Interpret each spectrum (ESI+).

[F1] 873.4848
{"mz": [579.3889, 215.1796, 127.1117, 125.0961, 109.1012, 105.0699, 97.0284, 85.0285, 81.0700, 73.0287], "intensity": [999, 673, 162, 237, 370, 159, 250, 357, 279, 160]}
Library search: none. Formula: undetermined. Small ions: 127.1117 C8H15O+, 125.0961 C8H13O+, 109.1012 C8H13+, 105.0699 C8H9+, 97.0284 C5H5O2+, 85.0285 C4H5O2+, 81.0700 C6H9+, 73.0287 C3H5O2+. Retention 8.9 min.

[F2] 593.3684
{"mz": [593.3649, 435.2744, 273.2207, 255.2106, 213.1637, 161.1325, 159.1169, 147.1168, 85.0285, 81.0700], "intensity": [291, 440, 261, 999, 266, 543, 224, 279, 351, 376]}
Ion C33H53O9+, likely [M+H]+ of C33H52O9; structure open. (p = 0.71). Retention 8.8 min.
Peak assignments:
m/z 81.0700 C6H9+
m/z 85.0285 C4H5O2+
m/z 147.1168 C11H15+
m/z 159.1169 C12H15+
m/z 161.1325 C12H17+
m/z 213.1637 C16H21+
m/z 255.2106 C19H27+
m/z 273.2207 C19H29O+
m/z 435.2744 C25H39O6+
m/z 593.3649 precursor

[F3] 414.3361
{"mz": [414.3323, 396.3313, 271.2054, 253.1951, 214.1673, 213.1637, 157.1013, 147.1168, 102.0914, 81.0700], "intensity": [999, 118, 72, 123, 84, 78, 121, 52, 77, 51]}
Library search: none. Formula: undetermined. Small ions: 157.1013 C12H13+, 147.1168 C11H15+, 102.0914 C5H12NO+, 81.0700 C6H9+. Retention 8.6 min.

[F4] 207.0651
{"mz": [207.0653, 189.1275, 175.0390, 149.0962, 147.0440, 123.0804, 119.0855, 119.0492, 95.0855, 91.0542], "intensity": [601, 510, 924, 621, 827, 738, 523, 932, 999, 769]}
[M+H-H2O]+ of C11H12O5; best candidate, uncertain: Sinapic acid, COc1cc(C=CC(=O)O)cc(OC)c1O. (p = 0.62). Retention 8.3 min.
Peak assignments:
m/z 91.0542 C7H7+
m/z 119.0492 C8H7O+ loss of C3H4O3
m/z 119.0855 C9H11+ loss of C2O4
m/z 123.0804 C8H11O+ loss of C3O3
m/z 147.0440 C9H7O2+ loss of C2H4O2
m/z 175.0390 C10H7O3+ loss of CH4O
m/z 207.0653 precursor
Candidates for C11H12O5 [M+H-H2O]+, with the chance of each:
Sinapic acid, COc1cc(C=CC(=O)O)cc(OC)c1O (0.62)
none of these (0.38)

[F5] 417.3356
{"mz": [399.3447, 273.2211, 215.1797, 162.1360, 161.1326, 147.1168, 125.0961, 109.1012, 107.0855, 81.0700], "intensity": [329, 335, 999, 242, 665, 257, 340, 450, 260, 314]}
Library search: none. Formula: undetermined. Small ions: 161.1326 C12H17+, 147.1168 C11H15+, 125.0961 C8H13O+, 109.1012 C8H13+, 107.0855 C8H11+, 81.0700 C6H9+. Retention 8.7 min.

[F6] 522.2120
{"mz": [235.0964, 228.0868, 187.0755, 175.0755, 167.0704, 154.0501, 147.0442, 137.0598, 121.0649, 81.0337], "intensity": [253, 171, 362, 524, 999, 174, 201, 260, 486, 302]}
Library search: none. Ranked ion formulas (unconfirmed): C29H32NO8+ (100% of fragment height). Under C29H32NO8+: peaks explained: 235.0964 C13H15O4+, 228.0868 C10H14NO5+, 187.0755 C12H11O2+, 175.0755 C11H11O2+, 167.0704 C9H11O3+, 154.0501 C7H8NO3+, 147.0442 C9H7O2+, 137.0598 C8H9O2+, 121.0649 C8H9O+, 81.0337 C5H5O+. Retention 9.2 min.

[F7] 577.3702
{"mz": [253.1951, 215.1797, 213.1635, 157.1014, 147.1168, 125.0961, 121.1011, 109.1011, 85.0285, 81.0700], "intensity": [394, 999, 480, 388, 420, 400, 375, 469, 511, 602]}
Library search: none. Ranked ion formulas (unconfirmed): C28H53N2O10+ (95% of fragment height). Small ions: 157.1014 C12H13+, 147.1168 C11H15+, 125.0961 C8H13O+, 121.1011 C9H13+, 109.1011 C8H13+, 85.0285 C4H5O2+, 81.0700 C6H9+. Retention 8.7 min.

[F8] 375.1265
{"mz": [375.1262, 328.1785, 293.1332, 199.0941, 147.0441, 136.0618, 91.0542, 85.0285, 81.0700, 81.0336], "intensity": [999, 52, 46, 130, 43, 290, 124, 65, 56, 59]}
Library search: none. Formula: undetermined. Neutral losses: C6H8O6 to 199.0941. Small ions: 136.0618 C5H6N5+, 91.0542 C7H7+, 85.0285 C4H5O2+, 81.0700 C6H9+, 81.0336 C5H5O+. Possible markers: 136.0618 (protonated adenine), 91.0542 (benzyl or tropylium). Retention 9.3 min.

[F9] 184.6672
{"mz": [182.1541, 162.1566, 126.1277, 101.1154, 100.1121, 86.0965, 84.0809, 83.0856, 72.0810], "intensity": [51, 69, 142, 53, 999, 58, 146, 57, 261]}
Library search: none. Formula: undetermined. Retention 8.3 min.

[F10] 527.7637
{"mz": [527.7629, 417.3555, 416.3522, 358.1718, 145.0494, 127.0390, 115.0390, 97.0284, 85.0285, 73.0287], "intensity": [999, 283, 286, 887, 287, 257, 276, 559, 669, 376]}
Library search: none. Formula: undetermined. Small ions: 127.0390 C6H7O3+, 115.0390 C5H7O3+, 97.0284 C5H5O2+, 85.0285 C4H5O2+, 73.0287 C3H5O2+. Retention 8.6 min.

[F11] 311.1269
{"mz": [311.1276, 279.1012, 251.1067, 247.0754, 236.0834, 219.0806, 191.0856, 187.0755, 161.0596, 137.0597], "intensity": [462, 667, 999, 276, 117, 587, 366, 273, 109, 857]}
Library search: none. Ranked ion formulas (unconfirmed): C14H20ClN4O2+ (90% of fragment height). Neutral losses: CH4O to 279.1012, C2H4O2 to 251.1067. Retention 8.8 min.

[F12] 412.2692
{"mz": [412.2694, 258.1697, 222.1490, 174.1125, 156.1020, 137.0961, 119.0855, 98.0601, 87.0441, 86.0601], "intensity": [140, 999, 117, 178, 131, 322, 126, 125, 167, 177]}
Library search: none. Ranked ion formulas (unconfirmed): C22H38NO6+ (100% of fragment height). Under C22H38NO6+: fragment formulas: 258.1697 C13H24NO4+, 222.1490 C13H20NO2+, 174.1125 C8H16NO3+, 156.1020 C8H14NO2+, 137.0961 C9H13O+, 119.0855 C9H11+, 87.0441 C4H7O2+. Retention 8.8 min.

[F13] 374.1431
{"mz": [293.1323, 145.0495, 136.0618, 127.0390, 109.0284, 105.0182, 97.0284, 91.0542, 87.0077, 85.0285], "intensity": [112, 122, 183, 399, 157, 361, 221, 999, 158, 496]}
[M+NH4]+ of C16H20O9; a weak lead is O=C(O)CC(=O)OCC1OC(OCc2ccccc2)C(O)C(O)C1O or something close to it. Likely class: Organooxygen compounds. (p = 0.54). Retention 9.3 min.
Peak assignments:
m/z 85.0285 C4H5O2+
m/z 87.0077 C3H3O3+
m/z 91.0542 C7H7+
m/z 97.0284 C5H5O2+
m/z 105.0182 C3H5O4+
m/z 109.0284 C6H5O2+
m/z 127.0390 C6H7O3+
m/z 145.0495 C6H9O4+
Candidates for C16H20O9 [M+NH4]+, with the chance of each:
O=C(O)CC(=O)OCC1OC(OCc2ccccc2)C(O)C(O)C1O (0.54)
none of these (0.46)

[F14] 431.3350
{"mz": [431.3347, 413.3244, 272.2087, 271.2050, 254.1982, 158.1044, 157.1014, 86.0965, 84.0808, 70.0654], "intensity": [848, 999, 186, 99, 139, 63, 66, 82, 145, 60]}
Tentative composition C27H44NO3+. The selected precursor is its M+1 isotope peak. Retention 8.3 min.

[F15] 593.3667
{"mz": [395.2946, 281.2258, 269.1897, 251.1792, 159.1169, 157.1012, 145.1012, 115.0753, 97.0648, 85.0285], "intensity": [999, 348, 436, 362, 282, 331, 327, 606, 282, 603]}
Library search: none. Formula: undetermined. Small ions: 159.1169 C12H15+, 157.1012 C12H13+, 145.1012 C11H13+, 115.0753 C6H11O2+, 97.0648 C6H9O+, 85.0285 C4H5O2+. Retention 8.4 min.

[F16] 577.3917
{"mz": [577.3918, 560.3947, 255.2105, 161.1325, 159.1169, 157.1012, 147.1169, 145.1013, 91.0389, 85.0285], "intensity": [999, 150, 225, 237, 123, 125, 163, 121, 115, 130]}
[M+H]+ of C33H53NO7; a weak lead is 3beta-{O-glucopyranosyloxy}-22alphaN-spirosol-5-ene, CC1CCC2(NC1)OC1CC3C4CC=C5CC(OC6OC(CO)C(O)C(O)C6O)CCC5(C)C4CCC3(C)C1C2C or something close to it. The selected precursor is its M+1 isotope peak. (p = 0.51). Retention 8.6 min.

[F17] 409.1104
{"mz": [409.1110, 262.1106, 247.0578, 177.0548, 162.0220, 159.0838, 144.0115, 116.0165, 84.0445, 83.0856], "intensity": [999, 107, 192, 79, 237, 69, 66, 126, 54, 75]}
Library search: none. Formula: undetermined. Neutral losses: C6H10O5 to 247.0578. Small ions: 84.0445 C4H6NO+, 83.0856 C6H11+. Possible markers: 84.0445 (glutamate or glutamine fragment). Retention 8.3 min.

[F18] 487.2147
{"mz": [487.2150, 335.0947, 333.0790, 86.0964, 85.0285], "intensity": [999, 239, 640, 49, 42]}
Ion C21H36NaO11+, likely [M+Na]+ of C21H36O11; structure open. This scan alone may not settle the call. (p = 0.86). Retention 8.3 min.
Peak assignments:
m/z 85.0285 C4H5O2+
m/z 333.0790 C11H18NaO10+
m/z 335.0947 C11H20NaO10+
m/z 487.2150 precursor

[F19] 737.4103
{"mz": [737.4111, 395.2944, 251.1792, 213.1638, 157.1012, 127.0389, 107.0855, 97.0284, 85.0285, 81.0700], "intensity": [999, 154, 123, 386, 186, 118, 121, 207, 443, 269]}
[M+H-H2O]+ of C39H62O14; a weak lead is CC1CCC2(OC1)OC1CC3C4CC=C5CC(OC6OC(CO)C(OC7OC(CO)C(O)C(O)C7O)C(O)C6O)CCC5(C)C4CCC3(C)C1(O)C2C or something close to it. (p = 0.50). Retention 8.8 min.
Peak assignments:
m/z 81.0700 C6H9+
m/z 85.0285 C4H5O2+
m/z 97.0284 C5H5O2+
m/z 107.0855 C8H11+
m/z 127.0389 C6H7O3+
m/z 157.1012 C12H13+
m/z 213.1638 C16H21+
m/z 251.1792 C19H23+
m/z 395.2944 C27H39O2+
m/z 737.4111 precursor

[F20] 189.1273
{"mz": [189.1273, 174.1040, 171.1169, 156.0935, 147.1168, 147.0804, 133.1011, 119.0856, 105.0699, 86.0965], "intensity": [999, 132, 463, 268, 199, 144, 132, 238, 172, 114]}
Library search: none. Formula: undetermined. Neutral losses: H2O to 171.1169, C2H2O to 147.1168, C3H6 to 147.0804. Small ions: 171.1169 C13H15+, 147.1168 C11H15+, 133.1011 C10H13+, 119.0856 C9H11+, 105.0699 C8H9+. Retention 9.2 min.

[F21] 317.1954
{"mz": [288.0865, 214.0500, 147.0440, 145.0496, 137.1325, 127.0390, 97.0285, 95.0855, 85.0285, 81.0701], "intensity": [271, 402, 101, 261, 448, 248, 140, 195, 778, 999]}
Ion C16H29O6+, likely [M+H]+ of C16H28O6; structure open. (p = 0.87). Retention 9.1 min.
Peak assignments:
m/z 81.0701 C6H9+
m/z 85.0285 C4H5O2+
m/z 95.0855 C7H11+
m/z 97.0285 C5H5O2+
m/z 127.0390 C6H7O3+
m/z 137.1325 C10H17+
m/z 145.0496 C6H9O4+
m/z 147.0440 C9H7O2+

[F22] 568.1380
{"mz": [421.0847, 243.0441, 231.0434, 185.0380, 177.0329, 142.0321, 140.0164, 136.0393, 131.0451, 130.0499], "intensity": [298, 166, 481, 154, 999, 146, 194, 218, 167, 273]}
Tentative composition C19H30N5O11S2+. Another ion of the same compound would help confirm this. (p = 0.77). Retention 8.4 min.
Peak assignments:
m/z 130.0499 C5H8NO3+
m/z 131.0451 C4H7N2O3+
m/z 136.0393 C7H6NO2+
m/z 140.0164 C6H6NOS+
m/z 142.0321 C6H8NOS+

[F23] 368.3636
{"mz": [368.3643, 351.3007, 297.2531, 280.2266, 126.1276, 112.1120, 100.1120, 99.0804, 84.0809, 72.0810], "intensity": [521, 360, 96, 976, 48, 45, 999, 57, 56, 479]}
Tentative composition C22H46N3O+. This scan alone may not settle the call. (p = 0.73). Retention 8.3 min.
Peak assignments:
m/z 72.0810 C4H10N+
m/z 84.0809 C5H10N+
m/z 99.0804 C6H11O+
m/z 100.1120 C6H14N+
m/z 112.1120 C7H14N+
m/z 126.1276 C8H16N+
m/z 368.3643 precursor
Candidates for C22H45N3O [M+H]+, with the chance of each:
C=CCCCCCCCC(=O)N(CCCCN(C)C)CCCCN(C)C (in silico) (0.13)
none of these (0.87)

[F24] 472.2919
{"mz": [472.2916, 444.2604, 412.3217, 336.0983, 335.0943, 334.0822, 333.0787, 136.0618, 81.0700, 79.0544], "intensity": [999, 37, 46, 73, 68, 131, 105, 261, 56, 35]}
Tentative composition C25H38N5O4+. (p = 0.56). Retention 9.2 min.
Peak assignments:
m/z 79.0544 C6H7+
m/z 81.0700 C6H9+
m/z 136.0618 C5H6N5+
m/z 444.2604 C23H34N5O4+ loss of C2H4
m/z 472.2916 precursor
Candidates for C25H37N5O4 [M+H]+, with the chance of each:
Sorangiadenosine, C=C(C)C1CCC2(C)CCCC(C)(Nc3ncnc4c3ncn4C3OC(CO)C(O)C3O)C2C1 (0.22)
none of these (0.78)

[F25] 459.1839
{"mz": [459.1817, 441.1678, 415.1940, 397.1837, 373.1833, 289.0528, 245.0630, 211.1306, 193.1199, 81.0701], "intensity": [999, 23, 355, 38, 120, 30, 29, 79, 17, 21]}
Ion C19H32NaO11+, likely [M+Na]+ of C19H32O11; structure open. (p = 0.84). Retention 8.9 min.
Peak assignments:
m/z 81.0701 C6H9+
m/z 193.1199 C10H18NaO2+
m/z 211.1306 C10H20NaO3+
m/z 245.0630 C8H14NaO7+
m/z 289.0528 C9H14NaO9+
m/z 373.1833 C16H30NaO8+ loss of C3H2O3
m/z 397.1837 C18H30NaO8+ loss of CH2O3
m/z 415.1940 C18H32NaO9+ loss of CO2
m/z 459.1817 precursor

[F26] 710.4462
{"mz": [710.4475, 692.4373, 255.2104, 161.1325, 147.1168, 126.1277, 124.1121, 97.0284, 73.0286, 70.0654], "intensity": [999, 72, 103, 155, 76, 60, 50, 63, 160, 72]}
[M+H]+ of C38H63NO11; a weak lead is CC1CCC2(NC1)OC1CC3C4CCC5CC(OC6OC(CO)C(OC7OCC(O)C(O)C7O)C(O)C6O)CCC5(C)C4CCC3(C)C1C2C or something close to it. (p = 0.51). Retention 8.6 min.
Peak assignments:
m/z 70.0654 C4H8N+
m/z 73.0286 C3H5O2+
m/z 97.0284 C5H5O2+
m/z 124.1121 C8H14N+
m/z 126.1277 C8H16N+
m/z 147.1168 C11H15+
m/z 161.1325 C12H17+
m/z 255.2104 C19H27+
m/z 692.4373 C38H62NO10+ loss of H2O
m/z 710.4475 precursor
Candidates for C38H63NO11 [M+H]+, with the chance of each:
CC1CCC2(NC1)OC1CC3C4CCC5CC(OC6OC(CO)C(OC7OCC(O)C(O)C7O)C(O)C6O)CCC5(C)C4CCC3(C)C1C2C (0.33)
CC1CCC2(NC1)OC1CC3C4CCC5CC(OC6OC(CO)C(O)C(OC7OCC(O)C(O)C7O)C6O)CCC5(C)C4CCC3(C)C1C2C (0.04)
CC1CCC2(NC1)OC1CC3C4CCC5CC(OC6OC(COC7OCC(O)C(O)C7O)C(O)C(O)C6O)CCC5(C)C4CCC3(C)C1C2C (0.03)
none of these (0.60)

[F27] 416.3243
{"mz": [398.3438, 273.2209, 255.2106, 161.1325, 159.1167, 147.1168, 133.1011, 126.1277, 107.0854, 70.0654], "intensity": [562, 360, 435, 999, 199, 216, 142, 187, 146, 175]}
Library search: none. Formula: undetermined. Small ions: 161.1325 C12H17+, 159.1167 C12H15+, 147.1168 C11H15+, 133.1011 C10H13+, 126.1277 C8H16N+, 107.0854 C8H11+, 70.0654 C4H8N+. Possible markers: 70.0654 (proline immonium). Retention 8.8 min.

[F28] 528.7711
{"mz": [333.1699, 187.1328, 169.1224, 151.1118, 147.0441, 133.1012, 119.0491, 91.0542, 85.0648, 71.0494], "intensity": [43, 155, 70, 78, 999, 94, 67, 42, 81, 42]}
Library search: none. Formula: undetermined. Small ions: 169.1224 C10H17O2+, 151.1118 C10H15O+, 133.1012 C10H13+, 85.0648 C5H9O+. Retention 9.1 min.

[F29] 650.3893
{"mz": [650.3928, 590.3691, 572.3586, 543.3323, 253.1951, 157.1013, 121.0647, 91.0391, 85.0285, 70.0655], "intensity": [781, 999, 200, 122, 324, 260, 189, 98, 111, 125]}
Ion C35H56NO10+, likely [M+H]+ of C35H55NO10; structure open. (p = 0.74). Retention 8.3 min.
Peak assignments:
m/z 70.0655 C4H8N+
m/z 85.0285 C4H5O2+
m/z 91.0391 C3H7O3+
m/z 121.0647 C8H9O+
m/z 157.1013 C12H13+
m/z 253.1951 C19H25+
m/z 543.3323 C32H47O7+
m/z 572.3586 C33H50NO7+ loss of C2H6O3
m/z 590.3691 C33H52NO8+ loss of C2H4O2
m/z 650.3928 precursor

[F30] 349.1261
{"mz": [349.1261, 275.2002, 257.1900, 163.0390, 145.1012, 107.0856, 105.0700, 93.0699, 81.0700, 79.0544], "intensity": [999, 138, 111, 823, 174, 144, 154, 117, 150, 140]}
Tentative composition C16H22NaO7+. This scan alone may not settle the call. (p = 0.81). Retention 9.0 min.
Peak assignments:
m/z 79.0544 C6H7+
m/z 81.0700 C6H9+
m/z 93.0699 C7H9+
m/z 105.0700 C8H9+
m/z 107.0856 C8H11+
m/z 145.1012 C11H13+
m/z 163.0390 C9H7O3+
m/z 349.1261 precursor

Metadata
Species: Solanum lycopersicum
Instrument: Q Exactive
Run details: method: Scherzo column, positive ESI, Q Exactive; material: Leaves; extract: methanol-water (1:1)
Project: Tomato Endophyte Positive Mode
